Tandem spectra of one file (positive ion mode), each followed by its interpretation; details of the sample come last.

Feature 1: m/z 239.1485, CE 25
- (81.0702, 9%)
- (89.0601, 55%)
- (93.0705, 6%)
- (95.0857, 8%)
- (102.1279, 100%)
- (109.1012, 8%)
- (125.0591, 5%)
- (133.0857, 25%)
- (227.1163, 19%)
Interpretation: Tentative composition C10H23O6+. Some main peaks are unassigned, so the spectrum may be mixed. The spectrum may be mixed. Eluted at 0.4 min.

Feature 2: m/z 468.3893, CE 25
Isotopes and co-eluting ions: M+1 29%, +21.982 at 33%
- (89.0600, 100%)
- (133.0857, 73%)
- (165.9585, 32%)
- (283.1763, 72%) = C12H27O7+ loss of C12H27N
Interpretation: Likely formula C24H50O7 ([M+NH4]+, ion C24H54NO7+). Eluted at 0.8 min.
Structure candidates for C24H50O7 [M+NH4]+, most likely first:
  Hexaethylene glycol monododecyl ether, CCCCCCCCCCCCOCCOCCOCCOCCOCCOCCO: 33%
  other: 67%

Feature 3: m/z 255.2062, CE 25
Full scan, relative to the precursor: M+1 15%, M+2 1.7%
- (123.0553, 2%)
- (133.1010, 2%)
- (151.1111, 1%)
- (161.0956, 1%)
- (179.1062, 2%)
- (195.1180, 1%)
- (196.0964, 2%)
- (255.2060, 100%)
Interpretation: Low-mass fragments fit 133.1010 C10H13+. Candidate ion formulas, none certain: C14H27N2O2+ (score 0.36, explains 37%). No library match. Eluted at 1.0 min.

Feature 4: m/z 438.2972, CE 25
- (83.0309, 20%)
- (83.0593, 22%)
- (89.0600, 68%)
- (99.0440, 22%) = C5H7O2+
- (133.0857, 70%)
- (155.0098, 100%) = C3H8O5P+
- (177.1109, 21%)
- (227.1656, 42%) = C13H23O3+
- (239.1474, 100%)
- (301.2328, 50%)
- (305.7434, 27%)
Interpretation: Tentative composition C21H45NO6P+. The call may need more than this one scan. The spectrum may be mixed. Eluted at 0.6 min.

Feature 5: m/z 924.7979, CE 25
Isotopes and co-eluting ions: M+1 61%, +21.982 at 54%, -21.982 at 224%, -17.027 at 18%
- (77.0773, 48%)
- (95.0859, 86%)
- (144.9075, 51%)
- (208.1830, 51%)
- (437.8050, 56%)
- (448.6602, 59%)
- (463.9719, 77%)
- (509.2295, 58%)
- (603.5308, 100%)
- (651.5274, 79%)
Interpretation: Tentative composition C59H106NO6+. Eluted at 0.9 min.

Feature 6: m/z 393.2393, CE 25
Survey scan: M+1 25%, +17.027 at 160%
- (81.0700, 8%) = C6H9+
- (83.0859, 13%) = C6H11+
- (95.0861, 11%) = C7H11+
- (98.0838, 8%)
- (109.1013, 15%) = C8H13+
- (155.0098, 100%) = C3H8O5P+
- (177.1542, 10%)
- (201.8968, 8%)
- (239.2368, 13%) = C16H31O+ loss of C3H7O5P
- (301.2308, 12%)
- (308.9000, 10%)
Interpretation: Tentative composition C19H38O6P+. Eluted at 0.6 min.

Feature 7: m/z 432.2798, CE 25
- (89.0601, 100%) = C4H9O2+
- (107.8995, 20%)
- (110.9559, 20%)
- (119.0861, 59%) = C9H11+
- (133.0859, 90%) = C6H13O3+
- (144.9222, 17%)
- (164.1830, 18%)
- (177.1118, 29%) = C8H17O4+
- (227.1311, 65%) = C15H17NO+•
- (293.8120, 22%)
- (301.2172, 34%)
- (397.2952, 34%)
- (415.2553, 21%) = C18H39O10+ loss of NH3
Interpretation: Tentative composition C18H42NO10+. This scan alone may not settle the call. The spectrum may be mixed. Eluted at 0.9 min.

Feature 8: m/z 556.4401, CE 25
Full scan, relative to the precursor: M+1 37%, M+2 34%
- (89.0600, 89%) = C4H9O2+
- (133.0860, 100%) = C6H13O3+
- (151.8259, 28%)
- (177.1128, 36%) = C8H17O4+
- (301.2291, 42%)
- (384.8703, 30%)
Interpretation: [M+NH4]+ of C28H58O9; a weak lead is Octaethylene glycol monododecyl ether, CCCCCCCCCCCCOCCOCCOCCOCCOCCOCCOCCOCCO or something close to it. Class: Organooxygen compounds. Eluted at 0.3 min.
Structure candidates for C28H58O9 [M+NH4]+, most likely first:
  Octaethylene glycol monododecyl ether, CCCCCCCCCCCCOCCOCCOCCOCCOCCOCCOCCOCCO: 43%
  other: 57%

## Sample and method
Organism or sample type: Mus musculus
MS platform: Thermo Q Exactive Plus Orbitrap
Study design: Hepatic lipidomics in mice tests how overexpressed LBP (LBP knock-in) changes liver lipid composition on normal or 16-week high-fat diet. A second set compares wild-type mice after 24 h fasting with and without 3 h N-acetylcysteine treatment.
Method: positive mode, reversed phase C18
Material: liver
Treatment: 24 h fasting, no NAC
Genotype: wild type
Sample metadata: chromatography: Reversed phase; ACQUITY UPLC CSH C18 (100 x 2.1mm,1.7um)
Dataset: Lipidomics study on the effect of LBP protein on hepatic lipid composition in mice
